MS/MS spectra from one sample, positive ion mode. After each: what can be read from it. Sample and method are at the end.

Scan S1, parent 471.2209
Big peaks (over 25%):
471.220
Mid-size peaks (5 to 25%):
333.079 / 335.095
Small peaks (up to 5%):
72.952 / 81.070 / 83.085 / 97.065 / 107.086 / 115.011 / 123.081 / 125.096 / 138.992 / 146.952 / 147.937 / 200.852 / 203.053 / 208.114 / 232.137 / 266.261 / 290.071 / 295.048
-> Ion C21H36NaO10+, likely [M+Na]+ of C21H36O10; structure open. Confidence 0.78. tR 201 s.
Ranked candidates for C21H36O10 [M+Na]+: C=CC(C)(CCC=C(C)C)OC1OC(COC2OC(CO)C(O)C2O)C(O)C(O)C1O 0.21; Linalyl beta-vicianoside, C=CC(C)(CCC=C(C)C)OC1OC(COC2OCC(O)C(O)C2O)C(O)C(O)C1O 0.15; other 0.64
Peaks: 471.220: C21H36NaO10+ precursor; 335.095: C11H20NaO10+; 333.079: C11H18NaO10+; 203.053: C6H12NaO6+; 125.096: C8H13O+; 123.081: C8H11O+; 107.086: C8H11+; 97.065: C6H9O+; 83.085: C6H11+; 81.070: C6H9+

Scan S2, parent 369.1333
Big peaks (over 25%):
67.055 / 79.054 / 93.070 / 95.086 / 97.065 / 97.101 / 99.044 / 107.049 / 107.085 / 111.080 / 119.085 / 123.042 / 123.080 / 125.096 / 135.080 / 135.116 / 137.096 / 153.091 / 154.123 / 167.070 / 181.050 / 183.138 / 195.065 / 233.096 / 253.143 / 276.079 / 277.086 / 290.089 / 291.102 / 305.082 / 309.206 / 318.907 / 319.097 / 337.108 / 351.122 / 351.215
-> Tentative composition C21H21O6+. Confidence 0.80. tR 208 s.
Peaks: 337.108: C20H17O5+ (CH4O lost); 319.097: C20H15O4+ (CH6O2 lost); 305.082: C19H13O4+ (C2H8O2 lost); 291.102: C19H15O3+ (C2H6O3 lost); 277.086: C18H13O3+ (C3H8O3 lost); 276.079: C18H12O3+•; 233.096: C17H13O+; 195.065: C10H11O4+; 181.050: C9H9O4+; 167.070: C9H11O3+; 153.091: C9H13O2+; 137.096: C9H13O+; 135.116: C10H15+; 135.080: C9H11O+; 125.096: C8H13O+; 123.080: C8H11O+; 119.085: C9H11+; 111.080: C7H11O+; 107.085: C8H11+; 107.049: C7H7O+; 99.044: C5H7O2+; 97.101: C7H13+; 97.065: C6H9O+; 95.086: C7H11+; 93.070: C7H9+; 79.054: C6H7+; 67.055: C5H7+

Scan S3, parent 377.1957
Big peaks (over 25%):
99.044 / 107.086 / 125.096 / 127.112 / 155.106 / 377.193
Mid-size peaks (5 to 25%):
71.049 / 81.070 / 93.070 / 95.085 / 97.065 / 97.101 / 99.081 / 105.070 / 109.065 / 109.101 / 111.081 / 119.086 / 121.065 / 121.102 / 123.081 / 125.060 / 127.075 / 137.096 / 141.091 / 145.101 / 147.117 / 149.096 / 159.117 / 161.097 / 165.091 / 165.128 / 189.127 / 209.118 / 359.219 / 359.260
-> Tentative formulas, best first: C21H29O6+ 0.86. If C21H29O6+: main product ions: 209.118 C12H17O3+, 189.127 C13H17O+, 165.128 C11H17O+, 165.091 C10H13O2+, 161.097 C11H13O+, 159.117 C12H15+, 155.106 C9H15O2+, 149.096 C10H13O+, 147.117 C11H15+, 145.101 C11H13+, 141.091 C8H13O2+, 137.096 C9H13O+, 127.112 C8H15O+, 127.075 C7H11O2+, 125.096 C8H13O+, 125.060 C7H9O2+, 123.081 C8H11O+, 121.102 C9H13+, 121.065 C8H9O+, 119.086 C9H11+, 111.081 C7H11O+, 109.101 C8H13+, 109.065 C7H9O+, 107.086 C8H11+, 105.070 C8H9+, 99.081 C6H11O+, 99.044 C5H7O2+, 97.101 C7H13+, 97.065 C6H9O+, 95.085 C7H11+, 93.070 C7H9+, 81.070 C6H9+, 71.049 C4H7O+. tR 222 s.

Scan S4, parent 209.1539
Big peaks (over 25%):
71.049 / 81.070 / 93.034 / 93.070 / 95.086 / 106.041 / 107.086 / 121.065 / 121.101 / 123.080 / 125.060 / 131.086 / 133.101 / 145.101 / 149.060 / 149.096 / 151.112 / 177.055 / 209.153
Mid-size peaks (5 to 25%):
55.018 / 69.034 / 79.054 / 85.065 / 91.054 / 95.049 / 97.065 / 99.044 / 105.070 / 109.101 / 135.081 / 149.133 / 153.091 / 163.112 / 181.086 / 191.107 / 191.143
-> Ion C13H21O2+, likely [M+H]+ of C13H20O2; structure open. Confidence 0.83. tR 227 s.
Peaks: 209.153: C13H21O2+ precursor; 191.143: C13H19O+ (H2O lost); 163.112: C11H15O+ (C2H6O lost); 153.091: C9H13O2+ (C4H8 lost); 151.112: C10H15O+ (C3H6O lost); 149.133: C11H17+ (C2H4O2 lost); 149.096: C10H13O+ (C3H8O lost); 145.101: C11H13+ (C2H8O2 lost); 135.081: C9H11O+ (C4H10O lost); 133.101: C10H13+ (C3H8O2 lost); 131.086: C10H11+ (C3H10O2 lost); 125.060: C7H9O2+ (C6H12 lost); 123.080: C8H11O+ (C5H10O lost); 121.101: C9H13+ (C4H8O2 lost); 121.065: C8H9O+ (C5H12O lost); 109.101: C8H13+; 107.086: C8H11+; 106.041: C7H6O+•; 105.070: C8H9+; 99.044: C5H7O2+; 97.065: C6H9O+; 95.086: C7H11+; 95.049: C6H7O+; 93.070: C7H9+; 93.034: C6H5O+; 91.054: C7H7+; 85.065: C5H9O+; 81.070: C6H9+; 79.054: C6H7+; 71.049: C4H7O+; 69.034: C4H5O+; 55.018: C3H3O+

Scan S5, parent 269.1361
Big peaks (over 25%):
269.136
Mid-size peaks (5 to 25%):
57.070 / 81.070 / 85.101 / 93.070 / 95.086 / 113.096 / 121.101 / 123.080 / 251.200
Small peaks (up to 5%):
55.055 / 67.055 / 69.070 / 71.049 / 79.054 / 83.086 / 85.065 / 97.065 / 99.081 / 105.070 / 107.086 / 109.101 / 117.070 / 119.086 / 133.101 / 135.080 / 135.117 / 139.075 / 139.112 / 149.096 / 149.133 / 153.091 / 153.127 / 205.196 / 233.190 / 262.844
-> Ion C12H22NaO5+, likely [M+Na]+ of C12H22O5; structure open. Another ion of the same compound would help confirm this. Confidence 0.71. tR 262 s.
Peaks: 269.136: C12H22NaO5+ precursor; 153.127: C10H17O+; 153.091: C9H13O2+; 149.133: C11H17+; 149.096: C10H13O+; 139.112: C9H15O+; 139.075: C8H11O2+; 135.117: C10H15+; 135.080: C9H11O+; 133.101: C10H13+; 123.080: C8H11O+; 121.101: C9H13+; 119.086: C9H11+; 117.070: C9H9+; 113.096: C7H13O+; 109.101: C8H13+; 107.086: C8H11+; 105.070: C8H9+; 99.081: C6H11O+; 97.065: C6H9O+; 95.086: C7H11+; 93.070: C7H9+; 85.101: C6H13+; 85.065: C5H9O+; 83.086: C6H11+; 81.070: C6H9+; 79.054: C6H7+; 71.049: C4H7O+; 69.070: C5H9+; 67.055: C5H7+; 57.070: C4H9+; 55.055: C4H7+

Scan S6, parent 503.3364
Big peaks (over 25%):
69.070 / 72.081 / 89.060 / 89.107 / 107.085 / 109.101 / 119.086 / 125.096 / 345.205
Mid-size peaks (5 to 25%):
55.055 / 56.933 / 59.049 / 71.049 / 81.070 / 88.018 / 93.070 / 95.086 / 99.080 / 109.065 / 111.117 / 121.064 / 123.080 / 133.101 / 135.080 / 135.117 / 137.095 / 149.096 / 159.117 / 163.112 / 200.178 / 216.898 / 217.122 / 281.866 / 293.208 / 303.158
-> Tentative composition C30H47O6+. Confidence 0.55. tR 281 s.
Peaks: 217.122: C14H17O2+; 163.112: C11H15O+; 159.117: C12H15+; 149.096: C10H13O+; 135.117: C10H15+; 135.080: C9H11O+; 133.101: C10H13+; 125.096: C8H13O+; 123.080: C8H11O+; 121.064: C8H9O+; 119.086: C9H11+; 111.117: C8H15+; 109.101: C8H13+; 109.065: C7H9O+; 107.085: C8H11+; 99.080: C6H11O+; 95.086: C7H11+; 93.070: C7H9+; 81.070: C6H9+; 71.049: C4H7O+; 69.070: C5H9+; 59.049: C3H7O+; 55.055: C4H7+

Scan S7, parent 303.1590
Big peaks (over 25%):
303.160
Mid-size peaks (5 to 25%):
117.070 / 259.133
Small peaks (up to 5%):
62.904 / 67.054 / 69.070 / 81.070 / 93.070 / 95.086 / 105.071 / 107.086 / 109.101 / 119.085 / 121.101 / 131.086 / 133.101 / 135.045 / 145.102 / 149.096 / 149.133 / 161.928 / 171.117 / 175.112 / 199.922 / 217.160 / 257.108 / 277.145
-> Tentative composition C18H23O4+. A better scan would help confirm this. Confidence 0.78. tR 283 s.
Peaks: 303.160: C18H23O4+ precursor; 259.133: C16H19O3+ (C2H4O lost); 217.160: C15H21O+ (C3H2O3 lost); 175.112: C12H15O+; 171.117: C13H15+; 149.133: C11H17+; 149.096: C10H13O+; 145.102: C11H13+; 135.045: C8H7O2+; 133.101: C10H13+; 131.086: C10H11+; 121.101: C9H13+; 119.085: C9H11+; 117.070: C9H9+; 109.101: C8H13+; 107.086: C8H11+; 105.071: C8H9+; 95.086: C7H11+; 93.070: C7H9+; 81.070: C6H9+; 69.070: C5H9+; 67.054: C5H7+

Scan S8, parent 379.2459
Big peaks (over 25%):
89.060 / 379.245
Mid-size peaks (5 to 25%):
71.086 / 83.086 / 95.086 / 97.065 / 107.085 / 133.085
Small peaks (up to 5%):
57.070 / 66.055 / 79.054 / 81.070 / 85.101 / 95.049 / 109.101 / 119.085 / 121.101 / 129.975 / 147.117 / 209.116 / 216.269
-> Tentative composition C20H36NaO5+. Another ion of the same compound would help confirm this. Confidence 0.51. tR 317 s.
Peaks: 379.245: C20H36NaO5+ precursor; 209.116: C10H18NaO3+; 147.117: C11H15+; 121.101: C9H13+; 119.085: C9H11+; 109.101: C8H13+; 107.085: C8H11+; 97.065: C6H9O+; 95.086: C7H11+; 95.049: C6H7O+; 85.101: C6H13+; 83.086: C6H11+; 81.070: C6H9+; 79.054: C6H7+; 71.086: C5H11+; 57.070: C4H9+

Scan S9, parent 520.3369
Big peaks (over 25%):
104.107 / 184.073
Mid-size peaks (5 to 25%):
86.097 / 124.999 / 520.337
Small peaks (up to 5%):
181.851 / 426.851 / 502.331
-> Tentative formulas, best first: C24H52NNaO7P+ 0.41. Small ions: 104.107 C5H14NO+, 86.097 C5H12N+. Often a marker: 104.107 (choline); isomers are possible. tR 322 s.

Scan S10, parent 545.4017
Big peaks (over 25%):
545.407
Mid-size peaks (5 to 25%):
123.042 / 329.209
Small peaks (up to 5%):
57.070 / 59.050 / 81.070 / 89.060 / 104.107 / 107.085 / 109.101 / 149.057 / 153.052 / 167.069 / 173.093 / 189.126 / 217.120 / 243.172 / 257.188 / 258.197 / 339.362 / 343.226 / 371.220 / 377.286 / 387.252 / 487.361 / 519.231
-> Small ions: 81.070 C6H9+, 59.050 C3H7O+. tR 360 s.

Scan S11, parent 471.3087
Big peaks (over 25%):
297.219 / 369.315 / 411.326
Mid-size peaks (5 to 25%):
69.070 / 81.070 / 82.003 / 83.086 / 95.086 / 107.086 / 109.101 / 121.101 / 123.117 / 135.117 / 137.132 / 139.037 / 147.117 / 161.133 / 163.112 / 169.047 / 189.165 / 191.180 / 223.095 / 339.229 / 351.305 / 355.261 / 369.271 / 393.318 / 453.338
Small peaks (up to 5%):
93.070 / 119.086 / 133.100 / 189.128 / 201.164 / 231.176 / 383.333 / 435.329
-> Small ions: 163.112 C11H15O+, 161.133 C12H17+, 147.117 C11H15+, 137.132 C10H17+, 135.117 C10H15+, 123.117 C9H15+, 121.101 C9H13+, 109.101 C8H13+, 107.086 C8H11+, 95.086 C7H11+, 83.086 C6H11+, 81.070 C6H9+, 69.070 C5H9+. tR 382 s.

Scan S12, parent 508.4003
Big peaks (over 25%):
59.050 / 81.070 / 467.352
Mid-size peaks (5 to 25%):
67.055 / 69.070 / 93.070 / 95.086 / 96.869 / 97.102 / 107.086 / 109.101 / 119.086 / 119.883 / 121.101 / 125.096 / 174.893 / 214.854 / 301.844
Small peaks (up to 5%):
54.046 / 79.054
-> Small ions: 125.096 C8H13O+, 121.101 C9H13+, 119.086 C9H11+, 109.101 C8H13+, 107.086 C8H11+, 97.102 C7H13+, 95.086 C7H11+, 93.070 C7H9+, 81.070 C6H9+, 69.070 C5H9+, 67.055 C5H7+, 59.050 C3H7O+. tR 400 s.

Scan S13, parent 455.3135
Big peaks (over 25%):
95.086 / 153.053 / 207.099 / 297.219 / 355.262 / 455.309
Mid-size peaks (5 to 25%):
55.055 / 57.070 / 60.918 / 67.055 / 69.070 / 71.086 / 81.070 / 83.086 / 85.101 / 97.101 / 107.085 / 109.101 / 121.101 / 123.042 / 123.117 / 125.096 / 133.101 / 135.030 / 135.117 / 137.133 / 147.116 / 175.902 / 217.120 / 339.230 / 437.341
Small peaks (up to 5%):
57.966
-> Tentative formulas, best first: C27H44NaO4+ 0.11. Small ions: 147.116 C11H15+, 137.133 C10H17+, 135.117 C10H15+, 135.030 C5H3N4O+, 133.101 C10H13+, 125.096 C8H13O+, 123.117 C9H15+, 121.101 C9H13+, 109.101 C8H13+, 107.085 C8H11+, 97.101 C7H13+, 95.086 C7H11+, 85.101 C6H13+, 83.086 C6H11+, 81.070 C6H9+, 71.086 C5H11+, 69.070 C5H9+, 67.055 C5H7+, 57.070 C4H9+, 55.055 C4H7+. tR 409 s.

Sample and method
Sample origin: Homo sapiens
Acquired on: Q Exactive
Run details: extract: ethanol-water (1:1); material: skin swab; clinical group: Staphylococcus aureus device infection; time: day 14; method: C18 reverse phase, positive ESI, Q Exactive; treatment: bacteriophage therapy with antibiotics
Data set: Bacteriophage
